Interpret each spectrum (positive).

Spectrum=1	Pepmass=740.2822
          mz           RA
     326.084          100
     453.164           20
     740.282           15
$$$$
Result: No annotation. It comes off at 0.6 min.

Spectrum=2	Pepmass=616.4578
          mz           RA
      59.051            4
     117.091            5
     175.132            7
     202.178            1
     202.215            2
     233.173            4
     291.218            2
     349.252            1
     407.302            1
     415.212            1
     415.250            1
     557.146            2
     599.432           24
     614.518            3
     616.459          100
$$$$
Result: Tentatively PPG (10), CC(O)COC(C)COC(C)COC(C)COC(C)COC(C)COC(C)COC(C)COC(C)COC(C)CO (C30H62O11, [M+NH4]+). Likely class: Organooxygen compounds. Estimated probability 0.66. It comes off at 0.7 min.
Ranked candidates for C30H62O11 [M+NH4]+: PPG (10), CC(O)COC(C)COC(C)COC(C)COC(C)COC(C)COC(C)COC(C)COC(C)COC(C)CO (0.66) | CC(O)COC(C)COC(C)COC(C)COC(C)COCC(C)OCC(C)OCC(C)OCC(C)OCC(C)O (0.11) | something else (0.23)
Annotated peaks: 117.091 = C6H13O2+ | 175.132 = C9H19O3+ | 202.215 = C12H28NO+ | 233.173 = C12H25O4+ | 291.218 = C15H31O5+ | 599.432 = C30H63O11+ (NH3 lost) | 616.459 = C30H66NO11+ precursor

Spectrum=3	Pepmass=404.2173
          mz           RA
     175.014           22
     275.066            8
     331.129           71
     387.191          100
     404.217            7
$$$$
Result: Likely metal adduct ion. Estimated probability 0.57. It comes off at 0.8 min.

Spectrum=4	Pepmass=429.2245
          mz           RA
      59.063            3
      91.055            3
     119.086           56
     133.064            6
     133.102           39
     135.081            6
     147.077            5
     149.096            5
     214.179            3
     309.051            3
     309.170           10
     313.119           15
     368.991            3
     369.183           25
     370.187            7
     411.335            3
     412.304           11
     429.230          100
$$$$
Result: Likely formula C25H32O6 ([M+H]+, ion C25H33O6+). Estimated probability 0.70. It comes off at 0.8 min.
Ranked candidates for C25H32O6 [M+H]+: Cc1ccc(C2OC3COC(c4ccc(C(C)C)cc4)OC3C(C(O)CO)O2)cc1C (0.12) | Cc1ccc(C2OCC3OC(c4ccc(C(C)C)cc4)OC(C(O)CO)C3O2)cc1C (0.06) | something else (0.82)
Annotated peaks: 91.055 = C7H7+ | 119.086 = C9H11+ | 133.064 = C9H9O+ | 133.102 = C10H13+ | 135.081 = C9H11O+ | 149.096 = C10H13O+ | 309.170 = C17H25O5+ | 429.230 = C25H33O6+ precursor

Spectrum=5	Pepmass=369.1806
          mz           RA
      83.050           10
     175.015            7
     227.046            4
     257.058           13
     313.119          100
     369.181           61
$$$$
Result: Ion formula probably C21H25N2O4+. Estimated probability 0.73. It comes off at 0.8 min.
Annotated peaks: 83.050 = C5H7O+ | 227.046 = C12H7N2O3+ | 313.119 = C17H17N2O4+ (C4H8 lost) | 369.181 = C21H25N2O4+ precursor

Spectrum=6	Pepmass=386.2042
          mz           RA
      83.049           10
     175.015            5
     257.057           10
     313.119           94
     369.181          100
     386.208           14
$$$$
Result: Ion formula probably C19H33NO5P+. Estimated probability 0.57. It comes off at 0.8 min.
Annotated peaks: 83.049 = C5H7O+ | 175.015 = C6H8O4P+ | 257.057 = C11H14O5P+ | 313.119 = C15H22O5P+ (C4H11N lost) | 369.181 = C19H30O5P+ (NH3 lost) | 386.208 = C19H33NO5P+ precursor

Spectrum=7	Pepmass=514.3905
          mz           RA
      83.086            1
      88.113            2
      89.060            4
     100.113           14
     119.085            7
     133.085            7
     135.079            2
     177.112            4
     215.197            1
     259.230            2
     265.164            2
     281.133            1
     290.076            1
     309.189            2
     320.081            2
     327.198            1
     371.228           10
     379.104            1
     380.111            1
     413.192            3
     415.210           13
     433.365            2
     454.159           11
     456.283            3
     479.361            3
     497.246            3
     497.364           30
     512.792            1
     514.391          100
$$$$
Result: Ion formula probably C25H56NO9+. Estimated probability 0.81. It comes off at 0.9 min.
Annotated peaks: 83.086 = C6H11+ | 89.060 = C4H9O2+ | 119.085 = C9H11+ | 133.085 = C6H13O3+ | 135.079 = C9H11O+ | 177.112 = C8H17O4+ | 265.164 = C12H25O6+ | 371.228 = C16H35O9+ | 479.361 = C25H51O8+ (H2O + NH3 lost) | 497.364 = C25H53O9+ (NH3 lost) | 514.391 = C25H56NO9+ precursor

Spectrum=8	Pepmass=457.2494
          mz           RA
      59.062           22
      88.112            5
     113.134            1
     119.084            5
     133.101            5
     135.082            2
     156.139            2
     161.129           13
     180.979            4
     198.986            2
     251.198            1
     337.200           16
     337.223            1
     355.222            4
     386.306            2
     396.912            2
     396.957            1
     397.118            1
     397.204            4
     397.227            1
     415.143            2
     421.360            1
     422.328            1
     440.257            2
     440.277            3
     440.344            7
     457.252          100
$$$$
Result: Fragments with one fitting formula: 156.139 C9H18NO+, 133.101 C10H13+, 88.112 C5H14N+. It comes off at 1.0 min.

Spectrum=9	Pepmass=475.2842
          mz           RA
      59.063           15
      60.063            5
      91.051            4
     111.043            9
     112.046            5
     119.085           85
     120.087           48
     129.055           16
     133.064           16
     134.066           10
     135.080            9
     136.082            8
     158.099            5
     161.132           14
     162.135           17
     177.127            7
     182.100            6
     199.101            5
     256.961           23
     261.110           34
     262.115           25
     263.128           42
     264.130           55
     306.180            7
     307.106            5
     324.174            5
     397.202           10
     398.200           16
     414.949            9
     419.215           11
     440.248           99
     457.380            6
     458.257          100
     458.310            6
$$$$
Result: Neutral losses: NH3 to 458.257, H2O + NH3 to 440.248. Fragments with one fitting formula: 161.132 C12H17+, 119.085 C9H11+. It comes off at 1.0 min.

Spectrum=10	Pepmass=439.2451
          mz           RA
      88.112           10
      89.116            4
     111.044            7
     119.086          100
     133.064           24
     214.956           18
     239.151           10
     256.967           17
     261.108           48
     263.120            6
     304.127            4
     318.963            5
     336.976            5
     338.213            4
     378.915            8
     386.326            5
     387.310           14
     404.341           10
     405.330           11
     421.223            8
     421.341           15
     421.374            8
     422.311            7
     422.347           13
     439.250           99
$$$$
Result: Fragments with one fitting formula: 119.086 C9H11+, 88.112 C5H14N+. It comes off at 1.0 min.

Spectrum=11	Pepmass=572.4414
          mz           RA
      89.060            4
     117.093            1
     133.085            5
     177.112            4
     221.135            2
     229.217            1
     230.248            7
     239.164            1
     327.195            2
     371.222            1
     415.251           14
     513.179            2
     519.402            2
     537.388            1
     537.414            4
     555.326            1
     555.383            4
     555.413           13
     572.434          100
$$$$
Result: Neutral losses: NH3 to 555.413. Fragments with one fitting formula: 89.060 C4H9O2+. Commonly read as 89.060 (polyethylene glycol unit), though other structures fit. It comes off at 1.0 min.

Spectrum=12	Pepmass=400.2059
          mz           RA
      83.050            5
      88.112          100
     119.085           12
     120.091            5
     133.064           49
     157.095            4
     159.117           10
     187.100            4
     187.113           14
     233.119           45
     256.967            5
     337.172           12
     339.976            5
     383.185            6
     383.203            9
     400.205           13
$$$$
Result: Fragments with one fitting formula: 159.117 C12H15+, 119.085 C9H11+, 88.112 C5H14N+. It comes off at 1.1 min.

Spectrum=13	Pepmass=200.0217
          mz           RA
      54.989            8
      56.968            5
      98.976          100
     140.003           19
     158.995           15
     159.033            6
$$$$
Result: Reads as calcium adduct ion (CaC6H10NO4+). Estimated probability 0.80. It comes off at 1.1 min.

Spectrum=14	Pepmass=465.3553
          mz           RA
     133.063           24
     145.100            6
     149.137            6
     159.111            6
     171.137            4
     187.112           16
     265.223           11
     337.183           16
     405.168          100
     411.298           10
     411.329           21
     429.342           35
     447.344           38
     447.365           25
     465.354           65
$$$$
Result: Neutral losses: H2O to 447.344. Fragments with one fitting formula: 145.100 C11H13+. It comes off at 1.1 min.

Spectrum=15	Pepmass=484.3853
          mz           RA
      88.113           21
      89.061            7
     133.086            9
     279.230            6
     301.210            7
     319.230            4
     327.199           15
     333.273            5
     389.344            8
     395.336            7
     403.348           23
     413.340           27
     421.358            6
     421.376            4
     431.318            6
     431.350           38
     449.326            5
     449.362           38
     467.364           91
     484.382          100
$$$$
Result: Fragments with one fitting formula: 133.086 C6H13O3+, 88.113 C5H14N+. It comes off at 1.1 min.

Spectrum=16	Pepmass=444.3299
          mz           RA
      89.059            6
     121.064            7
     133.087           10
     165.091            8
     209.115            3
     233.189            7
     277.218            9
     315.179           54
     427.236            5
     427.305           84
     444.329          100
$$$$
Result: Likely CC(C)(C)CC(C)(C)c1ccc(OCCOCCOCCOCCOCCO)cc1 (C24H42O6, [M+NH4]+). Estimated probability 0.73. It comes off at 1.2 min.
Ranked candidates for C24H42O6 [M+NH4]+: CC(C)(C)CC(C)(C)c1ccc(OCCOCCOCCOCCOCCO)cc1 (0.73) | CCCCCC(C)(C)c1ccc(OCCOCCOCCOCCOCCO)cc1 (0.05) | something else (0.22)
Annotated peaks: 121.064 = C8H9O+ | 165.091 = C10H13O2+ | 233.189 = C16H25O+ (piece *CCOc1ccc(C(C)(C)CC(C)(C)C)cc1) | 315.179 = C16H27O6+ (piece *c1ccc(OCCOCCOCCOCCOCCO)cc1) | 427.305 = C24H43O6+ (NH3 lost) | 444.329 = C24H46NO6+ precursor

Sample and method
Method: positive mode
Run type: pooled QC
Dataset: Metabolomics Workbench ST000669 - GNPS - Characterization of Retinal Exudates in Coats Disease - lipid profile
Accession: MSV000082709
